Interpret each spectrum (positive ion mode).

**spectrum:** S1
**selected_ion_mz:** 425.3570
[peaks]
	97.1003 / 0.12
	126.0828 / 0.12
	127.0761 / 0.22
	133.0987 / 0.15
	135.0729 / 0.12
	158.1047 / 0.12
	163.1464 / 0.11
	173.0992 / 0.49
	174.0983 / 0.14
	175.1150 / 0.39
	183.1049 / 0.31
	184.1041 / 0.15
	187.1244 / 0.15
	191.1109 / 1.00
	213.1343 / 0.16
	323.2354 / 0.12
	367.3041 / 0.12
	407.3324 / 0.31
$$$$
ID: Fragments with one fitting formula: 97.1003 C7H13+. tR 8.1 min.

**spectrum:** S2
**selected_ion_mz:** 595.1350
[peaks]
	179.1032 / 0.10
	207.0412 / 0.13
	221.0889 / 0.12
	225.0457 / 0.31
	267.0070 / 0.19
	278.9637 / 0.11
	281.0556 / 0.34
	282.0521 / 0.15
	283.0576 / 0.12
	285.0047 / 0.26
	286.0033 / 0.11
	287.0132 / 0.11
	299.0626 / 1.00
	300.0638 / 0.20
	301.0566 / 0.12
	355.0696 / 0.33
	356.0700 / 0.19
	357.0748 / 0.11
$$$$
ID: Reads as siloxane background ion. A better scan would help confirm this. Confidence 0.93. tR 8.9 min.

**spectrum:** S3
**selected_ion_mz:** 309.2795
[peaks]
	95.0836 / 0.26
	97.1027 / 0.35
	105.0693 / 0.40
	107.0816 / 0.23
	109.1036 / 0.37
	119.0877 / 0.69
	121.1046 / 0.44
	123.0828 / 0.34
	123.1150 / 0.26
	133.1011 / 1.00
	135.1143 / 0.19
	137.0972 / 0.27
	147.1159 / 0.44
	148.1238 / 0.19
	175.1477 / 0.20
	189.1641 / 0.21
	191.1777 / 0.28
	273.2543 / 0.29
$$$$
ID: Composition C20H37O2+; not identified further. Much of the strong signal is not assigned to this ion. tR 7.9 min.

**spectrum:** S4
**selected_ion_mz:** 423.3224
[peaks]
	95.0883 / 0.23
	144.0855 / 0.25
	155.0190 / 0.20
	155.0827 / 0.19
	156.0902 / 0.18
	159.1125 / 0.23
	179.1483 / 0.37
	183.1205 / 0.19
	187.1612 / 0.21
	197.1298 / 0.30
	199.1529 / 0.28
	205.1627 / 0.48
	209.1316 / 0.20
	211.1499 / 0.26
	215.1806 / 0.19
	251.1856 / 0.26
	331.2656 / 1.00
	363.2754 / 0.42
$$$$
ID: Unknown. tR 7.5 min.

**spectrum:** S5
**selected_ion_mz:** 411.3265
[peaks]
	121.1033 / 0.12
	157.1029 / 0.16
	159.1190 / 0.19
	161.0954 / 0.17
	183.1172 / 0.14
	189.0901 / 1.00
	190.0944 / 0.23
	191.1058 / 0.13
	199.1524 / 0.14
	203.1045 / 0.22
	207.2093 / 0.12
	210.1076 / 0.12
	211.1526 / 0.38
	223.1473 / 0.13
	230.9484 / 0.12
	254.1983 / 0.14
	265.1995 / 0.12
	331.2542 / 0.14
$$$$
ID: Ion formula probably C28H43O2+. Much of the strong signal is not assigned to this ion. tR 8.4 min.

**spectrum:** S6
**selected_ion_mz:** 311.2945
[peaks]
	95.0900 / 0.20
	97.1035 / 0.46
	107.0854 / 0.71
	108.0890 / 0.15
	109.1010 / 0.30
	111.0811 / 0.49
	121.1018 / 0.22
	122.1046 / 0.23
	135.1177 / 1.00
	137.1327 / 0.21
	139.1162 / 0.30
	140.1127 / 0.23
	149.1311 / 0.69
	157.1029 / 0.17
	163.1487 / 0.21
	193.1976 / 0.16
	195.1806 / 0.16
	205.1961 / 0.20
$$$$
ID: Composition C20H39O2+; not identified further. tR 8.3 min.

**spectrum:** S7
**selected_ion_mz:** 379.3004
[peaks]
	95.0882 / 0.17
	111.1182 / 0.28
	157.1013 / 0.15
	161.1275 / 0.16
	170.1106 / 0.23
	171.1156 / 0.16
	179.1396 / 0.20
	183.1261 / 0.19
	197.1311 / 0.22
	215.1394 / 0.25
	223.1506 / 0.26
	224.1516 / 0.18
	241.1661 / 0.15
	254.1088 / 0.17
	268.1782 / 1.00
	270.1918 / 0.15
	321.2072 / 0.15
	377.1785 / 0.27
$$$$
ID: Fragments with one fitting formula: 157.1013 C12H13+, 111.1182 C8H15+. tR 8.8 min.

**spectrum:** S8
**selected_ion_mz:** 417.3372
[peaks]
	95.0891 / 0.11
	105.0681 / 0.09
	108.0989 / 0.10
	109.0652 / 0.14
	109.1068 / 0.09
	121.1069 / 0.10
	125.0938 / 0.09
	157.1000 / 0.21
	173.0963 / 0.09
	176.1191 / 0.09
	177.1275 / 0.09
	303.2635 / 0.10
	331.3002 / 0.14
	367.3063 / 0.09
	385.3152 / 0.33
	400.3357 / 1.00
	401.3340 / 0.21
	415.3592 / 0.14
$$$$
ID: Ion formula probably C27H45O3+. Confidence 0.66. tR 8.4 min.
Chance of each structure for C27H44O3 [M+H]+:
31% Secalciferol, C=C1CCC(O)CC1=CC=C1CCCC2(C)C1CCC2C(C)CCC(O)C(C)(C)O
10% Tacalcitol, C=C1C(=CC=C2CCCC3(C)C2CCC3C(C)CCC(O)C(C)C)CC(O)CC1O
7% Paricalcitol, CC(C=CC(C)C(C)(C)O)C1CCC2C(=CC=C3CC(O)CC(O)C3)CCCC21C
52% none of these
Peaks:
m/z 109.0652 C7H9O+
m/z 157.1000 C12H13+
m/z 173.0963 C12H13O+
m/z 177.1275 C12H17O+
m/z 331.3002 C23H39O+ (loss of C4H6O2)

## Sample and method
Sample origin: Oculina patagonica
Mass spectrometer: maXis
Run details: treatment: coral with the two vibrios in the same membrane; method: C18 reversed phase, ESI positive, maXis Q-TOF; setting: 20 °C; material: coral tissue
Study: Metabolomes from O. patagonica - V. mediterranei - V. coralliilyticus co-cultures
